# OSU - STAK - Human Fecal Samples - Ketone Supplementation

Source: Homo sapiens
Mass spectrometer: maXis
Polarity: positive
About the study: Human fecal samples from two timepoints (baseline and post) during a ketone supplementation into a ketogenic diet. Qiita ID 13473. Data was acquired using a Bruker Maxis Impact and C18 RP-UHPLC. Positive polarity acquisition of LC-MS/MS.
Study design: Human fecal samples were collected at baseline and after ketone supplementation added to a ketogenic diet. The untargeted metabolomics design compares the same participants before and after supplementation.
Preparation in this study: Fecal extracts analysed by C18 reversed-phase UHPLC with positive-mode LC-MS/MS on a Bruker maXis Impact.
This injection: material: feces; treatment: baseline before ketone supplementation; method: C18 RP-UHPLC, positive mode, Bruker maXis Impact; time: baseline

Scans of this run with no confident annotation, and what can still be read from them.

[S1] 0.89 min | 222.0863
84.0826  8, 107.0535  7, 108.0433  6 (C6H6NO+), 119.0386  7, 120.0798  29 (C8H10N+), 121.0285  14 (C7H5O2+), 123.0767  6, 134.0605  100 (C8H8NO+ (loss of C2H4N2O2)), 135.0612  11, 148.0398  10 (C8H6NO2+ (loss of C2H6N2O)), 148.0619  10, 165.0523  10 (C7H7N3O2+•), 176.1046  5, 204.0741  6, 222.0857  11 (C10H12N3O3+ (precursor))
Assignment: Best ion formula, uncertain: C10H12N3O3+. This spectrum alone may not be enough to confirm it. Confidence 0.78.
Chance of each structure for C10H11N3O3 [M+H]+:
  phorbatopsin B, NC1=NC(=O)C(C(O)c2ccc(O)cc2)N1, p=0.12
  something else, p=0.88

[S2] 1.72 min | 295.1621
84.0819  10, 91.0548  13 (C7H7+), 119.0476  18, 120.0800  16 (C8H10N+), 121.0676  5, 132.0805  5 (C9H10N+), 136.0752  100 (C8H10NO+), 149.1070  10 (C9H13N2+), 167.0707  14 (C9H11O3+), 181.0866  5, 191.1161  16
Assignment: [M+H]+ of C15H22N2O4; probably H-Tyr-Leu-OH, CC(C)CC(NC(=O)C(N)Cc1ccc(O)cc1)C(=O)O or a near isomer. Confidence 0.90.
Chance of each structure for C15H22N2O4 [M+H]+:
  H-Tyr-Leu-OH, CC(C)CC(NC(=O)C(N)Cc1ccc(O)cc1)C(=O)O, p=0.38
  H-Tyr-Ile-OH, CCC(C)C(NC(=O)C(N)Cc1ccc(O)cc1)C(=O)O, p=0.09
  something else, p=0.53

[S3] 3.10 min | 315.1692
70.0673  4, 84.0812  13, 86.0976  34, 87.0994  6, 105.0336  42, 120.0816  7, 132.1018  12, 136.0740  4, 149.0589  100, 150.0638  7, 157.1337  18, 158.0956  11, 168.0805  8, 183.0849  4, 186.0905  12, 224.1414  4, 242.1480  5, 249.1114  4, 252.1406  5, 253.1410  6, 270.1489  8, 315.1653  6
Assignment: Small ions: 158.0956 C11H12N+, 157.1337 C8H17N2O+, 132.1018 C6H14NO2+, 84.0812 C5H10N+. Formula: undetermined. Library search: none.
